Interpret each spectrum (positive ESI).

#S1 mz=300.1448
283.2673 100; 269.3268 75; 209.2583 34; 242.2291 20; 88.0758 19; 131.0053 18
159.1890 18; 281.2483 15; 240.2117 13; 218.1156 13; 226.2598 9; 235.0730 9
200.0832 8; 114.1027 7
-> Fragments with one fitting formula: 114.1027 C5H12N3+, 88.0758 C4H10NO+. RT = 13.5 min

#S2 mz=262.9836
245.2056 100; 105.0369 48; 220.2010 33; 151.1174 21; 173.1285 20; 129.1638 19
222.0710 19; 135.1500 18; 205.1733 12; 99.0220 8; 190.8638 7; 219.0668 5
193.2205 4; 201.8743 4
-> Not annotated. RT = 1.3 min

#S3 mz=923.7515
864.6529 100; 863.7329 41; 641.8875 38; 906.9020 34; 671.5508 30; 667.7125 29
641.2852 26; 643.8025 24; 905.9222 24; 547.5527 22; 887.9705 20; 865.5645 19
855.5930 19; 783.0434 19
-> Precursor loses C2H4O2 to 863.7329. RT = 26.8 min

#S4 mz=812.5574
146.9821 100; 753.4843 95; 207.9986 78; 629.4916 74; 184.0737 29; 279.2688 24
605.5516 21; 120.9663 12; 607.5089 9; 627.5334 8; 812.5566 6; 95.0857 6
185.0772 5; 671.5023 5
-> Precursor loses C3H9N to 753.4843. Ion formula probably C46H80NNaO7P+. This ion alone may not settle the call. RT = 19.3 min

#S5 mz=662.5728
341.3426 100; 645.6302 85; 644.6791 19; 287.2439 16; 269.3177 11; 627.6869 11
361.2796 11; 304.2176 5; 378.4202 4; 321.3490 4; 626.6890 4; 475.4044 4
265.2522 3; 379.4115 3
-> Ion formula probably C41H76NO5+. RT = 23.5 min

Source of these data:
Source: Homo sapiens
Instrument: LTQ Orbitrap Velos
Study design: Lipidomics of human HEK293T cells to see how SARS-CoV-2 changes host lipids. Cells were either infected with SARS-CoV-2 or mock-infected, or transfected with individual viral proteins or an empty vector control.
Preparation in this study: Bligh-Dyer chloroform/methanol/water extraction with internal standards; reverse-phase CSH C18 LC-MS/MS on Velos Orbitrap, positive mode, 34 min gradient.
Time: 48 h
Strain: HEK293T
Material: cells
Dataset: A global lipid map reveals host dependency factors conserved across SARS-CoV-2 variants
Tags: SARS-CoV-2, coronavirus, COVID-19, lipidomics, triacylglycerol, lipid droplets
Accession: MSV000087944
